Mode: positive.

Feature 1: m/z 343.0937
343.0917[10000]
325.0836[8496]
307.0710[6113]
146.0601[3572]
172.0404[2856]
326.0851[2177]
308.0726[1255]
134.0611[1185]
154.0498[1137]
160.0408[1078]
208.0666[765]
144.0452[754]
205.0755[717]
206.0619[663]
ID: Likely formula C17H14N2O6 ([M+H]+, ion C17H15N2O6+). Elutes at 2.6 min.
Assigned peaks: 144.0452: C9H6NO+; 146.0601: C9H8NO+; 154.0498: C7H8NO3+; 205.0755: C14H9N2+; 307.0710: C17H11N2O4+ loss of 2 H2O; 325.0836: C17H13N2O5+ loss of H2O; 343.0917: C17H15N2O6+ (precursor)

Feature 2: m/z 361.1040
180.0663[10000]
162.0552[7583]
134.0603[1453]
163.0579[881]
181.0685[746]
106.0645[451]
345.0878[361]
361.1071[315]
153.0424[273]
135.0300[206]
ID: Likely formula C17H16N2O7 ([M+H]+, ion C17H17N2O7+). Elutes at 2.6 min.
Assigned peaks: 106.0645: C7H8N+; 134.0603: C8H8NO+; 162.0552: C9H8NO2+; 180.0663: C9H10NO3+; 361.1071: C17H17N2O7+ (precursor)

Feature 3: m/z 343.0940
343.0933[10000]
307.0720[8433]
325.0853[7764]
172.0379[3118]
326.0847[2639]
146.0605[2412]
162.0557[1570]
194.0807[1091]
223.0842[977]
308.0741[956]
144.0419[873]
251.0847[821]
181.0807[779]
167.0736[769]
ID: Likely formula C17H14N2O6 ([M+H]+, ion C17H15N2O6+). Elutes at 2.6 min.

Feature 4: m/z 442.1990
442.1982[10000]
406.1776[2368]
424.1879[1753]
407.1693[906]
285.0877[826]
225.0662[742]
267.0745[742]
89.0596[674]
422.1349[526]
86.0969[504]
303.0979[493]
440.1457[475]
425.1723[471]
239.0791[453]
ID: Likely formula C23H27N3O6 ([M+H]+, ion C23H28N3O6+). A better scan would help confirm this. Elutes at 2.6 min.
Assigned peaks: 86.0969: C5H12N+; 225.0662: C13H9N2O2+; 239.0791: C11H13NO5+•; 267.0745: C12H13NO6+•; 285.0877: C15H13N2O4+; 303.0979: C15H15N2O5+; 406.1776: C23H24N3O4+ loss of 2 H2O; 424.1879: C23H26N3O5+ loss of H2O; 425.1723: C23H25N2O6+ loss of NH3; 442.1982: C23H28N3O6+ (precursor)

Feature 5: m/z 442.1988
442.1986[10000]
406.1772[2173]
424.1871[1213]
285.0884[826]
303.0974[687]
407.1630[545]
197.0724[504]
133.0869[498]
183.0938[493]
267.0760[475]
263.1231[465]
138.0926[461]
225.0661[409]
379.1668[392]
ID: Tentative composition C23H28N3O6+. Elutes at 2.6 min.
Assigned peaks: 225.0661: C13H9N2O2+; 263.1231: C10H19N2O6+; 267.0760: C15H11N2O3+; 285.0884: C15H13N2O4+; 303.0974: C15H15N2O5+; 379.1668: C22H23N2O4+ loss of CH5NO2; 406.1772: C23H24N3O4+ loss of 2 H2O; 424.1871: C23H26N3O5+ loss of H2O; 442.1986: C23H28N3O6+ (precursor)

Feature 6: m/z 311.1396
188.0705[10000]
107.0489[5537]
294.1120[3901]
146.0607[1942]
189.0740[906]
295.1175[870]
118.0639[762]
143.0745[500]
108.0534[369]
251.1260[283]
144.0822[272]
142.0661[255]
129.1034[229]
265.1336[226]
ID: Likely formula C18H18N2O3 ([M+H]+, ion C18H19N2O3+). Elutes at 2.6 min.
Assigned peaks: 107.0489: C7H7O+; 146.0607: C9H8NO+; 188.0705: C11H10NO2+; 294.1120: C18H16NO3+ loss of NH3
Chance of each structure for C18H18N2O3 [M+H]+: O=C(O)C(Cc1c[nH]c2ccccc12)NCc1ccc(O)cc1 (14%); not listed (86%)

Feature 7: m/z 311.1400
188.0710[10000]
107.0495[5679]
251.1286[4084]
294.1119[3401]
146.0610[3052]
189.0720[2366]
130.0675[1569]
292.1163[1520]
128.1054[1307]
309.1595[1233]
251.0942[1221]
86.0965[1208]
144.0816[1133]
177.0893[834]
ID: Tentatively O=C(O)C(Cc1c[nH]c2ccccc12)NCc1ccc(O)cc1 (C18H18N2O3, [M+H]+). Elutes at 2.7 min.
Assigned peaks: 86.0965: C5H12N+; 107.0495: C7H7O+; 144.0816: C10H10N+; 146.0610: C9H8NO+; 188.0710: C11H10NO2+; 251.0942: C16H13NO2+•; 294.1119: C18H16NO3+ loss of NH3
Chance of each structure for C18H18N2O3 [M+H]+: O=C(O)C(Cc1c[nH]c2ccccc12)NCc1ccc(O)cc1 (65%); O=C(O)C(Cc1c[nH]c2ccccc12)NCc1ccccc1O (17%); not listed (18%)

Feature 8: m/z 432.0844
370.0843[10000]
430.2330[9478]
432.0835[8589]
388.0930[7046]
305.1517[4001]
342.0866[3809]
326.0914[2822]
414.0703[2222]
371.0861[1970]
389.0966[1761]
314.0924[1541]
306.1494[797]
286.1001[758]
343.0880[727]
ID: Likely formula C22H13N3O7 ([M+H]+, ion C22H14N3O7+). Elutes at 2.7 min.
Assigned peaks: 314.0924: C19H12N3O2+; 326.0914: C20H12N3O2+; 342.0866: C20H12N3O3+ loss of C2H2O4; 370.0843: C21H12N3O4+ loss of CH2O3; 388.0930: C21H14N3O5+ loss of CO2; 414.0703: C22H12N3O6+ loss of H2O; 432.0835: C22H14N3O7+ (precursor)

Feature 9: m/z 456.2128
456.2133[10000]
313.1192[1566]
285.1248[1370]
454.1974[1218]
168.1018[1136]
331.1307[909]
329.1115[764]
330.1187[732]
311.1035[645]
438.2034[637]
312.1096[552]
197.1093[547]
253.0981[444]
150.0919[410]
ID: Likely formula C24H29N3O6 ([M+H]+, ion C24H30N3O6+). Elutes at 2.7 min.
Assigned peaks: 150.0919: C9H12NO+; 168.1018: C9H14NO2+; 253.0981: C15H13N2O2+; 285.1248: C16H17N2O3+; 311.1035: C17H15N2O4+; 312.1096: C17H16N2O4+•; 313.1192: C17H17N2O4+; 329.1115: C17H17N2O5+; 330.1187: C17H18N2O5+•; 438.2034: C24H28N3O5+ loss of H2O; 456.2133: C24H30N3O6+ (precursor)

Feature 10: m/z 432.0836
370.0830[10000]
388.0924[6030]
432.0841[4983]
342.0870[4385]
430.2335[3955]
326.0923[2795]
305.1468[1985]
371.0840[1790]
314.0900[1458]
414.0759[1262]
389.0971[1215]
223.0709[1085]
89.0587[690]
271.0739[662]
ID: Likely formula C22H13N3O7 ([M+H]+, ion C22H14N3O7+). Elutes at 2.7 min.
Assigned peaks: 326.0923: C20H12N3O2+; 342.0870: C20H12N3O3+ loss of C2H2O4; 370.0830: C21H12N3O4+ loss of CH2O3; 388.0924: C21H14N3O5+ loss of CO2; 432.0841: C22H14N3O7+ (precursor)

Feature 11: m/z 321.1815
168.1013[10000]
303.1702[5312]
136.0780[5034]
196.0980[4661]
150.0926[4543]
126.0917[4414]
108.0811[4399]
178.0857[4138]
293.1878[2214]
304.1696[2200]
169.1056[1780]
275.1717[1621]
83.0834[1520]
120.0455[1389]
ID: Likely formula C17H24N2O4 ([M+H]+, ion C17H25N2O4+). A better scan would help confirm this. Elutes at 2.7 min.
Assigned peaks: 108.0811: C7H10N+; 126.0917: C7H12NO+; 168.1013: C9H14NO2+; 178.0857: C10H12NO2+; 303.1702: C17H23N2O3+ loss of H2O

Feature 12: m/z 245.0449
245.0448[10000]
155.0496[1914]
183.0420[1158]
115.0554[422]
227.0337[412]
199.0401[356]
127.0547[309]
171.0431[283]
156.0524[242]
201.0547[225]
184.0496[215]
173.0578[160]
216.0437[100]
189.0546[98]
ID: Likely formula C13H8O5 ([M+H]+, ion C13H9O5+). A better scan would help confirm this. Elutes at 2.7 min.
Assigned peaks: 127.0547: C10H7+; 155.0496: C11H7O+ loss of C2H2O4; 171.0431: C11H7O2+ loss of C2H2O3; 189.0546: C11H9O3+ loss of C2O2; 199.0401: C12H7O3+ loss of CH2O2; 201.0547: C12H9O3+ loss of CO2; 227.0337: C13H7O4+ loss of H2O; 245.0448: C13H9O5+ (precursor)

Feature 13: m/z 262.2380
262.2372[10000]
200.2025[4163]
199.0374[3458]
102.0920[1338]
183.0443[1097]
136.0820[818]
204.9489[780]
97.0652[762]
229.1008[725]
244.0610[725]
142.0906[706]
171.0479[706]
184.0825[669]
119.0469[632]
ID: Likely formula C14H31NO3 ([M+H]+, ion C14H32NO3+). Elutes at 2.8 min.

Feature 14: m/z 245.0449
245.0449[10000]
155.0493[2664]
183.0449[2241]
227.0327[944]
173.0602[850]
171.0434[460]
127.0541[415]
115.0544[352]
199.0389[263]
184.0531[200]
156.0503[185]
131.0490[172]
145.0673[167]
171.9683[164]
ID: [M+H]+ of C13H8O5; probably Urolithin C, O=c1oc2cc(O)ccc2c2cc(O)c(O)cc12 or a near isomer. Class: Coumarins and derivatives. Elutes at 2.8 min.
Assigned peaks: 115.0544: C9H7+; 127.0541: C10H7+; 131.0490: C9H7O+; 155.0493: C11H7O+ loss of C2H2O4; 171.0434: C11H7O2+ loss of C2H2O3; 173.0602: C11H9O2+ loss of C2O3; 183.0449: C12H7O2+ loss of CH2O3; 199.0389: C12H7O3+ loss of CH2O2; 227.0327: C13H7O4+ loss of H2O; 245.0449: C13H9O5+ (precursor)
Chance of each structure for C13H8O5 [M+H]+: Urolithin C, O=c1oc2cc(O)ccc2c2cc(O)c(O)cc12 (38%); 4,9,10-trihydroxybenzo[c]chromen-6-one, O=c1oc2c(O)cccc2c2c(O)c(O)ccc12 (5%); not listed (57%)

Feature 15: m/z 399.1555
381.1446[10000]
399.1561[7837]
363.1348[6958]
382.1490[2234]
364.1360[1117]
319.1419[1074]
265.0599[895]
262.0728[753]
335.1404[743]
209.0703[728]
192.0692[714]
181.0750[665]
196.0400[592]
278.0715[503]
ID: Likely formula C21H22N2O6 ([M+H]+, ion C21H23N2O6+). Elutes at 2.8 min.
Assigned peaks: 181.0750: C12H9N2+; 209.0703: C13H9N2O+; 265.0599: C15H9N2O3+; 335.1404: C20H19N2O3+ loss of CH2O2 + H2O; 363.1348: C21H19N2O4+ loss of 2 H2O; 381.1446: C21H21N2O5+ loss of H2O; 399.1561: C21H23N2O6+ (precursor)

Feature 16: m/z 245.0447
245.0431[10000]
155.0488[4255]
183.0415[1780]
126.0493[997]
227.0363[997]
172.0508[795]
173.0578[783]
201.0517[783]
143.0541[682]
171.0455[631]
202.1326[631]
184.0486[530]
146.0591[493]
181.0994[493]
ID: Likely formula C13H8O5 ([M+H]+, ion C13H9O5+). Elutes at 2.8 min.

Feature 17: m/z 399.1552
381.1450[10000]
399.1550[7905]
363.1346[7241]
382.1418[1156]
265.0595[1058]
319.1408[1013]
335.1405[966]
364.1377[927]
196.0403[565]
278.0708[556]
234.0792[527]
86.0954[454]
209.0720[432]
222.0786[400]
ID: Likely formula C21H22N2O6 ([M+H]+, ion C21H23N2O6+). Elutes at 2.8 min.
Assigned peaks: 86.0954: C5H12N+; 209.0720: C13H9N2O+; 265.0595: C15H9N2O3+; 319.1408: C17H21NO5+•; 335.1405: C20H19N2O3+ loss of CH2O2 + H2O; 363.1346: C21H19N2O4+ loss of 2 H2O; 381.1450: C21H21N2O5+ loss of H2O; 399.1550: C21H23N2O6+ (precursor)

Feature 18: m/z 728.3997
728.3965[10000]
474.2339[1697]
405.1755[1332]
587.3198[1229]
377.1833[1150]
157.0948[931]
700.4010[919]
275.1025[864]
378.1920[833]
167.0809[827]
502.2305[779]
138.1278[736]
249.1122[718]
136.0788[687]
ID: Tentative composition C36H54N7O9+. Elutes at 2.9 min.
Assigned peaks: 138.1278: C9H16N+; 167.0809: C8H11N2O2+; 405.1755: C19H25N4O6+; 474.2339: C23H32N5O6+; 502.2305: C24H32N5O7+; 700.4010: C35H54N7O8+ loss of CO; 728.3965: C36H54N7O9+ (precursor)
Chance of each structure for C36H53N7O9 [M+H]+: CC(C)CC1NC(=O)C(Cc2ccc(O)cc2)NC(=O)CNC(=O)C(CO)NC(=O)C2CCCN2C(=O)C2CCCN2C(=O)C(CC(C)C)NC1=O (20%); Citrusin III, CC(C)CC1NC(=O)C2CCCN2C(=O)C(CO)NC(=O)CNC(=O)C(Cc2ccc(O)cc2)NC(=O)C2CCCN2C(=O)C(CC(C)C)NC1=O (7%); not listed (73%)

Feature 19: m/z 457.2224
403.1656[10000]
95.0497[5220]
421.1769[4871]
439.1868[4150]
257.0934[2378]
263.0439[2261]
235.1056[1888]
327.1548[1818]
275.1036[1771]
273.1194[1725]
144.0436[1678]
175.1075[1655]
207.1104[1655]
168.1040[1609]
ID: Tentative composition C26H33O7+. A better scan would help confirm this. Some main peaks are unassigned, so the spectrum may be mixed. Elutes at 2.9 min.

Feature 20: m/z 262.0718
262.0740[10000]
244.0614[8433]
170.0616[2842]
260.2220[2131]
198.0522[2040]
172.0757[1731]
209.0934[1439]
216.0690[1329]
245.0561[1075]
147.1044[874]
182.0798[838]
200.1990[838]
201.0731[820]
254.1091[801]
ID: Mass differences fit H2O to 244.0614. Elutes at 2.9 min.

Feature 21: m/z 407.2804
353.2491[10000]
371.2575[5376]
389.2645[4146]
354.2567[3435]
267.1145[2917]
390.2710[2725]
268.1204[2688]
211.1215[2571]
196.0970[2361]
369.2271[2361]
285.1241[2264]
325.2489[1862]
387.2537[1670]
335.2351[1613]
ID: The ion is C24H39O5+. Some main peaks are unassigned, so the spectrum may be mixed. Elutes at 2.9 min.

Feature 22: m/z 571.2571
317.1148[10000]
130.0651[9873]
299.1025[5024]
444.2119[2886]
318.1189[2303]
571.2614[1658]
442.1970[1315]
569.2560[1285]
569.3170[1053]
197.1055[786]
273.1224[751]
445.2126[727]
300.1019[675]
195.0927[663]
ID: Likely formula C32H34N4O6 ([M+H]+, ion C32H35N4O6+). Elutes at 2.9 min.
Assigned peaks: 130.0651: C9H8N+; 195.0927: C13H11N2+; 273.1224: C15H17N2O3+; 299.1025: C16H15N2O4+; 300.1019: C20H14NO2+; 317.1148: C16H17N2O5+; 442.1970: C23H28N3O6+; 444.2119: C23H30N3O6+; 571.2614: C32H35N4O6+ (precursor)

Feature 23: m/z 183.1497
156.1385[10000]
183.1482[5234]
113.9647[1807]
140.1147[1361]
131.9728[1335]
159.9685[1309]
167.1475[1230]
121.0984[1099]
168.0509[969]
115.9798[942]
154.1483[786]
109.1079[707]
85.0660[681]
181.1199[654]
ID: Tentative composition C10H19N2O+. Elutes at 3.0 min.
Assigned peaks: 156.1385: C9H18NO+ loss of HCN; 183.1482: C10H19N2O+ (precursor)

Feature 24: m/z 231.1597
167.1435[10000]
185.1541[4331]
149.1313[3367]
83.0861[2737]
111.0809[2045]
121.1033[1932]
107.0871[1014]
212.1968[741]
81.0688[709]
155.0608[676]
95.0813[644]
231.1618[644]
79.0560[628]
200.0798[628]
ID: Likely formula C12H22O4 ([M+H]+, ion C12H23O4+). A better scan would help confirm this. Elutes at 3.0 min.
Assigned peaks: 83.0861: C6H11+; 111.0809: C7H11O+; 149.1313: C11H17+ loss of CH6O4; 167.1435: C11H19O+ loss of CH2O2 + H2O; 185.1541: C11H21O2+ loss of CH2O2
Chance of each structure for C12H22O4 [M+H]+: Dodecanedioic acid, O=C(O)CCCCCCCCCCC(=O)O (36%); not listed (64%)

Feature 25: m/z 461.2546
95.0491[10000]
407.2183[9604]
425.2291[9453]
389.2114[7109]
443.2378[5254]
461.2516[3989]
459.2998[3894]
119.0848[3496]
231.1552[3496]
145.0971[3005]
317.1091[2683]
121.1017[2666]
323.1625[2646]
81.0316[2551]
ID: The ion is C26H37O7+. A better scan would help confirm this. Elutes at 3.1 min.

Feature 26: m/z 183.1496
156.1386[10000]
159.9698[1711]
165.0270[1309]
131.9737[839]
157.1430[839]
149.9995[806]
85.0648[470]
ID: Likely formula C10H18N2O ([M+H]+, ion C10H19N2O+). Elutes at 3.1 min.
Assigned peaks: 85.0648: C5H9O+ loss of C5H10N2; 156.1386: C9H18NO+ loss of HCN

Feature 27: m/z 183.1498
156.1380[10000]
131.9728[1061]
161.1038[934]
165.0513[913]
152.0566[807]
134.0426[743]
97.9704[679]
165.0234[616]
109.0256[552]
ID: Tentative composition C10H19N2O+. Elutes at 3.1 min.
Assigned peaks: 156.1380: C9H18NO+ loss of HCN

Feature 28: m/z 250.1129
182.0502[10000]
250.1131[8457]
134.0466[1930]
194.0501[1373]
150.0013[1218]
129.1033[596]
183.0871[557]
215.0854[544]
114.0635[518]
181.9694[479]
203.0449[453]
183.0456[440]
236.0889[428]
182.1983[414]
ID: Likely formula C11H15N5S ([M+H]+, ion C11H16N5S+). A better scan would help confirm this. Elutes at 3.1 min.
Assigned peaks: 134.0466: C5H4N5+; 182.0502: C6H8N5S+ loss of C5H8; 194.0501: C7H8N5S+ loss of C4H8; 250.1131: C11H16N5S+ (precursor)
Chance of each structure for C11H15N5S [M+H]+: N-(3-methylbut-2-enyl)-2-methylsulfanyl-7H-purin-6-amine, CSc1nc(NCC=C(C)C)c2[nH]cnc2n1 (13%); not listed (87%)

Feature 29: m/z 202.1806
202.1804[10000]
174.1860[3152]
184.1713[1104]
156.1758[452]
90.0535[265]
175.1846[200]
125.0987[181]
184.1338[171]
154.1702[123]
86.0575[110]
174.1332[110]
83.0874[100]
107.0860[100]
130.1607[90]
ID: Likely formula C11H23NO2 ([M+H]+, ion C11H24NO2+). A better scan would help confirm this. Elutes at 3.1 min.
Assigned peaks: 174.1860: C10H24NO+ loss of CO; 202.1804: C11H24NO2+ (precursor)

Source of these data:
Organism: Homo sapiens
Acquired on: maXis
Run details: extract: 90% ethanol; material: feces (swab extract); method: RP C18 LC-MS/MS positive, maXis qTOF
Study: AMG 500 antibiotics 09222016
Keywords: Fecal, American Gut, antibiotic
Repository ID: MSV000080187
